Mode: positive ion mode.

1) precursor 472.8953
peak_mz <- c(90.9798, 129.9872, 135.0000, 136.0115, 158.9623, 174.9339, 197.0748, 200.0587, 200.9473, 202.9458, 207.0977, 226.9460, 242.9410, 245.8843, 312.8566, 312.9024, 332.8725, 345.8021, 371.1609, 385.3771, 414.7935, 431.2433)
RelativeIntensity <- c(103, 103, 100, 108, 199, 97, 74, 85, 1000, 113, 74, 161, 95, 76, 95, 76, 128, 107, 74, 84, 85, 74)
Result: Likely inorganic or metal-containing ion. Estimated probability 0.65. Elutes at 13.2 min.

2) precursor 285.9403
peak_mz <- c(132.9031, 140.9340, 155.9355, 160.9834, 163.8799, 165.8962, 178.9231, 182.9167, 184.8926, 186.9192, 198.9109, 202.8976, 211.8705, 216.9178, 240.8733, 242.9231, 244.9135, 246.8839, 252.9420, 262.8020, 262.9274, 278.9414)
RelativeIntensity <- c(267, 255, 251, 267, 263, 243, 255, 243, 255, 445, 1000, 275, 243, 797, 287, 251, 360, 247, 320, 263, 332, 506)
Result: Likely inorganic or metal-containing ion. Estimated probability 0.65. Elutes at 13.4 min.

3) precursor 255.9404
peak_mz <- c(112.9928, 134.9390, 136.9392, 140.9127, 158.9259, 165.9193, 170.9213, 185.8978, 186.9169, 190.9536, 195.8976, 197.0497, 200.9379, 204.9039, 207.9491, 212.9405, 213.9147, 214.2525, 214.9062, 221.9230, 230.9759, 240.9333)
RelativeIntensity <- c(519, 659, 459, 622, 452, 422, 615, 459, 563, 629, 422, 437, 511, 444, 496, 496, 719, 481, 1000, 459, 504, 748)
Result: Likely inorganic or metal-containing ion. Estimated probability 0.65. Elutes at 13.4 min.

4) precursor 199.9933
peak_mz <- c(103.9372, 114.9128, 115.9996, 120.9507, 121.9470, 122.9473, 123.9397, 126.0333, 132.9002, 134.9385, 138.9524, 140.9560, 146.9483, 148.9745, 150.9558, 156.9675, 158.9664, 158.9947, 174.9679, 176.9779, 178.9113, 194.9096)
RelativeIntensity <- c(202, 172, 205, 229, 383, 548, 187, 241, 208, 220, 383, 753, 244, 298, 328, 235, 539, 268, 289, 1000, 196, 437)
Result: Likely inorganic or metal-containing ion. Estimated probability 0.65. Elutes at 13.5 min.

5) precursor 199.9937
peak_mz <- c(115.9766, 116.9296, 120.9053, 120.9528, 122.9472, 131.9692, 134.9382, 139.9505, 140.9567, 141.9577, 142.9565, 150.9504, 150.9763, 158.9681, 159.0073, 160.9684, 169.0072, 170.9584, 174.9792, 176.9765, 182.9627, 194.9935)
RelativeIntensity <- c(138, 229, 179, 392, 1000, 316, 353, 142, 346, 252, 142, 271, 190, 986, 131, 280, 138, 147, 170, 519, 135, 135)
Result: Likely inorganic or metal-containing ion. Estimated probability 0.65. Elutes at 13.5 min.

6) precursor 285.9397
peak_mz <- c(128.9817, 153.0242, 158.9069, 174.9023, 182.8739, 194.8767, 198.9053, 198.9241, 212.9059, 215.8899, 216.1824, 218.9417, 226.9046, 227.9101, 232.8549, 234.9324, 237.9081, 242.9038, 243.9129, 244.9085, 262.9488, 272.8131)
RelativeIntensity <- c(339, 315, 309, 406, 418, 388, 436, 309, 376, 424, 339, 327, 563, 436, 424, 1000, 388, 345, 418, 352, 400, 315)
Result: Likely inorganic or metal-containing ion. Estimated probability 0.65. Elutes at 13.6 min.

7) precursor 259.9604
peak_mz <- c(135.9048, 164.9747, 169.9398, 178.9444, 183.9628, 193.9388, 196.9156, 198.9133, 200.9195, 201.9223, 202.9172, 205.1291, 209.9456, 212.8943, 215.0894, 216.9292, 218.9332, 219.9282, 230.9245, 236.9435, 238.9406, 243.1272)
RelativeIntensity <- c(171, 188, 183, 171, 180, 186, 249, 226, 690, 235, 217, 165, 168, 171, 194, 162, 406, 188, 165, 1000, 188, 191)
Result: Likely inorganic or metal-containing ion. Estimated probability 0.65. Elutes at 13.6 min.

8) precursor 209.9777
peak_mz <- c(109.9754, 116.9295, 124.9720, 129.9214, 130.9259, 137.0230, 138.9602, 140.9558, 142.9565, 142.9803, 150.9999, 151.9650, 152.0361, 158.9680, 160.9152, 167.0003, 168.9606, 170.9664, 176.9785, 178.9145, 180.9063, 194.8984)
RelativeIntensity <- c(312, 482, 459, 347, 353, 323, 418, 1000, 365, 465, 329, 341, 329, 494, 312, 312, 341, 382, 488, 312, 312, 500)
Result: Likely inorganic or metal-containing ion. Estimated probability 0.65. Elutes at 13.7 min.

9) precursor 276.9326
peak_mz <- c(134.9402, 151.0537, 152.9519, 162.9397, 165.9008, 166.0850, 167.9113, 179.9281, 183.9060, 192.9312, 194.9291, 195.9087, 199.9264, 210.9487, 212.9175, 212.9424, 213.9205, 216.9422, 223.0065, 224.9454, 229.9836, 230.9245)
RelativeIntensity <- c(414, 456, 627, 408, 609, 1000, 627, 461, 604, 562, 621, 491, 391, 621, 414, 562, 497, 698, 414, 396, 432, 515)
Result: Tentative composition C7H5Cl3N2NaO2+. Much of the strong signal is not assigned to this ion. Elutes at 13.7 min.

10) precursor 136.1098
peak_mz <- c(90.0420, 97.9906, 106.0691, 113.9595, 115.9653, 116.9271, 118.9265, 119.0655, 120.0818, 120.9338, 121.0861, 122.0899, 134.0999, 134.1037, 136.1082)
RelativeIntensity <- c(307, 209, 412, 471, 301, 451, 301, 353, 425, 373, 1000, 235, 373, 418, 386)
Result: Unknown. Elutes at 13.7 min.

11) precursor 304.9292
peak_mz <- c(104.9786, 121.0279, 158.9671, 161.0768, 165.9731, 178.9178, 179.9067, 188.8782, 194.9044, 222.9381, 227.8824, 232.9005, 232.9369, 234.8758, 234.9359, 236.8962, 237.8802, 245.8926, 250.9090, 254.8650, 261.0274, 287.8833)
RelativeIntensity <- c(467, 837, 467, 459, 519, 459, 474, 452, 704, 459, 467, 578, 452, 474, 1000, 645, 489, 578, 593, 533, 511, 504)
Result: Likely inorganic or metal-containing ion. Estimated probability 0.65. Elutes at 13.8 min.

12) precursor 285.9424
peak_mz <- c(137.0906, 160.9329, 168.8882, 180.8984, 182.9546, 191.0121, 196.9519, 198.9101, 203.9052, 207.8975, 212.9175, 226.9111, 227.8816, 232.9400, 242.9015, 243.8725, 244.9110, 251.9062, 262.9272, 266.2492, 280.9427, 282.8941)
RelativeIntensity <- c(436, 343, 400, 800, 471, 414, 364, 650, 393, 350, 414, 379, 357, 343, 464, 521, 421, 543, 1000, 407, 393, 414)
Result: Likely inorganic or metal-containing ion. Estimated probability 0.65. Elutes at 13.8 min.

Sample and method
Acquired on: maXis
Run type: blank
Title: CF sinusitis samples
